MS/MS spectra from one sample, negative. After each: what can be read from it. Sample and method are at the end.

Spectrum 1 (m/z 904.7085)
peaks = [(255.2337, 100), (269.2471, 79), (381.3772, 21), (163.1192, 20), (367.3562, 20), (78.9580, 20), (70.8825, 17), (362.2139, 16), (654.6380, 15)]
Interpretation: Best ion formula, uncertain: C50H98NO12-. This scan alone may not settle the call. Eluted at 13.3 min.

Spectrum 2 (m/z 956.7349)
peaks = [(281.2489, 100, "C18H33O2-"), (267.2326, 41), (407.3896, 32, "C27H51O2-"), (710.5806, 24), (710.4407, 15), (539.9236, 10), (720.2337, 10), (219.7497, 10), (78.9580, 10)]
Interpretation: Best ion formula, uncertain: C54H103NO10P-. (p = 0.74). Eluted at 13.3 min.

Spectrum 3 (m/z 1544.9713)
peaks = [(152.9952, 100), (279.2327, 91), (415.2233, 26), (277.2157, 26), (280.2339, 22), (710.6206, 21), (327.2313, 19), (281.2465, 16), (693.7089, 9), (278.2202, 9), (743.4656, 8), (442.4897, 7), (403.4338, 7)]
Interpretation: Best ion formula, uncertain: C89H141O17P2-. The selected precursor is its M+1 isotope peak. Eluted at 13.3 min.

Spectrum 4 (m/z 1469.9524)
peaks = [(277.2178, 100, "C18H29O2-"), (152.9953, 85), (279.2336, 63, "C18H31O2-"), (413.2117, 20, "C21H34O6P-"), (305.2494, 19, "C20H33O2-"), (303.2302, 12), (415.2238, 12), (281.2456, 9), (431.2225, 7, "C21H36O7P-"), (433.2344, 6), (693.4577, 5), (278.2194, 5), (307.2635, 4), (695.4655, 4), (989.7105, 4), (542.2167, 3), (556.4062, 3), (391.9577, 3)]
Interpretation: Best ion formula, uncertain: C83H139O17P2-. Class: Glycerophospholipids. (p = 0.73). Eluted at 13.4 min.

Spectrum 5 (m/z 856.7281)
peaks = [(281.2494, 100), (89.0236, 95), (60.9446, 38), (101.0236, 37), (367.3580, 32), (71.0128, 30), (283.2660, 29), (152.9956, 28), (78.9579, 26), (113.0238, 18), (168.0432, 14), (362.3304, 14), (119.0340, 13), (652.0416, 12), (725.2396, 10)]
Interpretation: Best ion formula, uncertain: C50H98NO9-. Eluted at 13.4 min.

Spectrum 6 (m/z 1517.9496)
peaks = [(277.2173, 100, "C16H30NaO2-"), (279.2339, 73, "C18H31O2-"), (152.9954, 72), (413.2083, 32, "C19H35NaO6P-"), (301.7051, 23), (701.7595, 20), (253.2158, 17, "C14H30NaO2-"), (305.2459, 11), (173.0305, 11), (146.5996, 11), (327.2330, 11), (562.4719, 11)]
Interpretation: Best ion formula, uncertain: C85H140NaO17P2-. This ion alone may not settle the call. (p = 0.71). Eluted at 13.5 min.

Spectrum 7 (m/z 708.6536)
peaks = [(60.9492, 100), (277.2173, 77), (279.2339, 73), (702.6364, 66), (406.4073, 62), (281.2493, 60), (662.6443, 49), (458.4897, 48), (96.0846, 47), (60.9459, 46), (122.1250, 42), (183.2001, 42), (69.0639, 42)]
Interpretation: Best ion formula, uncertain: C44H86NO5-. This scan alone may not settle the call. Eluted at 13.6 min.

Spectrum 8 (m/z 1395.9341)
peaks = [(152.9950, 100), (279.2330, 72, "C18H31O2-"), (277.2181, 55, "C18H29O2-"), (253.2172, 42), (281.2498, 40, "C18H33O2-"), (227.2018, 39, "C14H27O2-"), (707.7606, 18), (413.2079, 14), (363.1908, 13), (707.6332, 10), (588.9833, 9), (689.5328, 9), (463.7005, 9), (415.3925, 8), (173.8399, 8)]
Interpretation: Best ion formula, uncertain: C77H137O17P2-. (p = 0.80). Eluted at 13.8 min.

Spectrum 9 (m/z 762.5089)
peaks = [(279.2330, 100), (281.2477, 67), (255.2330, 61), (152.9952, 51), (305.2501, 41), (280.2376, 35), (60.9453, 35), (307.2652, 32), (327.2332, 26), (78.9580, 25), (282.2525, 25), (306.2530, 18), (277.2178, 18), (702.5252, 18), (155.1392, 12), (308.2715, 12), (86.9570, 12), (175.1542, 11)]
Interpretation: Ion formula C43H73NO8P-; adduct and structure open. Eluted at 14.0 min.

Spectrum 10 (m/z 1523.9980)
peaks = [(279.2336, 100, "C18H31O2-"), (152.9953, 91), (281.2489, 38, "C18H33O2-"), (277.2176, 30, "C18H29O2-"), (415.2238, 22), (305.2465, 20), (307.2627, 18), (327.2315, 14, "C15H36O5P-"), (433.2354, 10), (255.2329, 10), (301.7108, 9), (702.6354, 8), (280.2355, 6), (417.2428, 6, "C21H38O6P-"), (309.2799, 6), (613.5383, 6), (984.8804, 5), (443.7780, 5)]
Interpretation: Best ion formula, uncertain: C87H145O17P2-. (p = 0.51). Eluted at 14.0 min.

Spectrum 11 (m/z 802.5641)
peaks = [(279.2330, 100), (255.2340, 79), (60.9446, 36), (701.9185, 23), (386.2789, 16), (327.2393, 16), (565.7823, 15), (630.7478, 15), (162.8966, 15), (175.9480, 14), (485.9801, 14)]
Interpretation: Best ion formula, uncertain: C43H81NO10P-. Eluted at 14.0 min.

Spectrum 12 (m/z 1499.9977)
peaks = [(152.9954, 100), (279.2336, 99, "C18H31O2-"), (281.2494, 99, "C18H33O2-"), (415.2281, 22), (417.2416, 20, "C21H38O6P-"), (277.2145, 13), (709.4385, 11), (255.2336, 10, "C16H31O2-"), (305.2476, 10), (280.2344, 8), (327.2341, 5, "C22H31O2-"), (307.2629, 5), (433.2369, 5, "C21H38O7P-"), (435.2498, 5), (387.3407, 5), (282.2498, 5), (699.4984, 5), (175.8165, 5)]
Interpretation: Best ion formula, uncertain: C85H145O17P2-. Class: Glycerophospholipids. (p = 0.76). Eluted at 14.2 min.

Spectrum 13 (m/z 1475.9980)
peaks = [(279.2335, 100, "C18H31O2-"), (152.9953, 67), (281.2497, 49, "C18H33O2-"), (277.2179, 47, "C18H29O2-"), (415.2263, 19, "C21H36O6P-"), (305.2473, 18), (307.2654, 14, "C20H35O2-"), (413.2104, 12, "C21H34O6P-"), (721.4846, 10), (697.4888, 8), (433.2356, 8), (1476.0128, 8, "precursor"), (709.0496, 8), (723.4998, 7), (280.2375, 7), (417.2403, 6), (695.4732, 6), (255.2326, 6)]
Interpretation: C83H145O17P2-; most likely C83H146O17P2 as [M-H]-. No structure assigned. Class: Glycerophospholipids. (p = 0.70). Eluted at 14.2 min.

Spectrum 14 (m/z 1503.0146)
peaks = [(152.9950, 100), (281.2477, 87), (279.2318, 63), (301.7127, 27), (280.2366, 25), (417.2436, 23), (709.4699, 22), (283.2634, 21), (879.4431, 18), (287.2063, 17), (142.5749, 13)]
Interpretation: Best ion formula, uncertain: C85H147O17P2-. The selected precursor is its M+1 isotope peak. Eluted at 14.6 min.

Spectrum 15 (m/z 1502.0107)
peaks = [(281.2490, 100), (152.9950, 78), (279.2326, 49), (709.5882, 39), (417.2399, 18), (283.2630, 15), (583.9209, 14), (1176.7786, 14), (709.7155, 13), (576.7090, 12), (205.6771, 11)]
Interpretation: Best ion formula, uncertain: C85H145O17P2-. The selected precursor is its M+2 isotope peak. Eluted at 14.6 min.

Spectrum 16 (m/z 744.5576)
peaks = [(281.2498, 100, "C18H33O2-"), (255.2331, 48, "C16H31O2-"), (301.7033, 19), (60.9486, 17), (78.9583, 11), (701.8721, 8), (152.9954, 7), (280.2339, 7), (269.2512, 7), (738.6493, 6), (161.9052, 6), (121.0853, 6), (186.9409, 5), (52.9212, 5), (100.9259, 5)]
Interpretation: Best ion formula, uncertain: C41H79NO8P-. This ion alone may not settle the call. (p = 0.75). Eluted at 14.7 min.

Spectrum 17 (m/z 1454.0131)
peaks = [(281.2489, 100, "C18H33O2-"), (152.9954, 60), (279.2336, 59, "C18H31O2-"), (255.2328, 17), (417.2407, 14), (415.2256, 14), (280.2345, 9), (301.7097, 9), (699.5024, 8), (708.5330, 6), (282.2520, 6), (697.4891, 6), (391.2276, 4, "C19H36O6P-"), (277.2163, 4), (215.8899, 4), (279.2024, 3), (435.2500, 3), (416.2273, 3)]
Interpretation: Best ion formula, uncertain: C81H147O17P2-. The call may need more than this one scan. (p = 0.67). Eluted at 14.8 min.

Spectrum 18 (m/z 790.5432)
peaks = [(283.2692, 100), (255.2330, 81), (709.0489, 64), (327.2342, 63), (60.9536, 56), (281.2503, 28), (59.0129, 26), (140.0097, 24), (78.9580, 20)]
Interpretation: Best ion formula, uncertain: C45H77NO8P-. Much of the strong signal is not assigned to this ion. Eluted at 15.1 min.

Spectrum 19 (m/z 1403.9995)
peaks = [(255.2334, 100, "C16H31O2-"), (281.2490, 50, "C18H33O2-"), (152.9954, 42), (391.2262, 26, "C19H36O6P-"), (673.4873, 12), (709.1595, 9), (409.2357, 9), (417.2408, 7), (255.2049, 6), (972.4803, 4), (1080.1760, 4), (984.8177, 4), (334.7826, 4), (522.3454, 3), (258.7552, 3)]
Interpretation: Best ion formula, uncertain: C77H145O17P2-. This scan alone may not settle the call. (p = 0.70). Eluted at 15.1 min.

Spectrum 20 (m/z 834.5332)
peaks = [(283.2653, 100, "C18H35O2-"), (152.9950, 46), (78.9582, 29), (327.2332, 18), (702.0524, 18), (419.2585, 15, "C21H40O6P-"), (60.9434, 14), (60.9469, 13), (560.5994, 8), (818.3350, 8), (746.6749, 7), (65.9760, 7)]
Interpretation: C46H77NO10P-; most likely C46H78NO10P as [M-H]-. No structure assigned. Class: Glycerophospholipids. This scan alone may not settle the call. (p = 0.76). Eluted at 15.1 min.

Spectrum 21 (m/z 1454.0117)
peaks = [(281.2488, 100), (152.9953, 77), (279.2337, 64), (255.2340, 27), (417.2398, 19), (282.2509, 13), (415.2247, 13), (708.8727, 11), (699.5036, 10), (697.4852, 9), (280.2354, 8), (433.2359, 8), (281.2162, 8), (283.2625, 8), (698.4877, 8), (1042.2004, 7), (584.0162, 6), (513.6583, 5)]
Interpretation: Best ion formula, uncertain: C81H145O17P2-. The selected precursor is its M+2 isotope peak. (p = 0.72). Eluted at 15.2 min.

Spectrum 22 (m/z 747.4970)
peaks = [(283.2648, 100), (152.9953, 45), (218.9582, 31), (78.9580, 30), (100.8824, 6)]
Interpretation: C43H72O8P-; most likely C43H73O8P as [M-H]-. No structure assigned. Eluted at 15.4 min.

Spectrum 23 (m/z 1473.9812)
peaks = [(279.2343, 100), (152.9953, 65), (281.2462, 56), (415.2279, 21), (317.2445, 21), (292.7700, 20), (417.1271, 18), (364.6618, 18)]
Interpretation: Best ion formula, uncertain: C81H144NaO17P2-. This ion alone may not settle the call. Eluted at 15.5 min.

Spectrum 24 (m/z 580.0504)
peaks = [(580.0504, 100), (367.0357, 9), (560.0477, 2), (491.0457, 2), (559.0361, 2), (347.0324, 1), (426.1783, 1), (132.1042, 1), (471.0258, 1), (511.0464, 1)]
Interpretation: Losses from the precursor: HF to 560.0477. Fragments with one fitting formula: 132.1042 C6H14NO2-. Eluted at 15.5 min.

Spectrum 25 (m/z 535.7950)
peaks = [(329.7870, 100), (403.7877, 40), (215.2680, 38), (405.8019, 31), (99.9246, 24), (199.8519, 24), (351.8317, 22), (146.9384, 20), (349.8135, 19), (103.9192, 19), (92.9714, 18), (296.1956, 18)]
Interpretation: Likely inorganic or metal-containing ion. (p = 0.80). Eluted at 15.6 min.

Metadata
Sample origin: Danio rerio
Mass spectrometer: Thermo Q Exactive HF-X Orbitrap
Study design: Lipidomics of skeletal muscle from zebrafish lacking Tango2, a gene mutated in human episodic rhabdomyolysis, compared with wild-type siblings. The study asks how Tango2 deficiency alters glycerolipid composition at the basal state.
Genotype: wild type
Time: 4 weeks
Material: muscle
Method: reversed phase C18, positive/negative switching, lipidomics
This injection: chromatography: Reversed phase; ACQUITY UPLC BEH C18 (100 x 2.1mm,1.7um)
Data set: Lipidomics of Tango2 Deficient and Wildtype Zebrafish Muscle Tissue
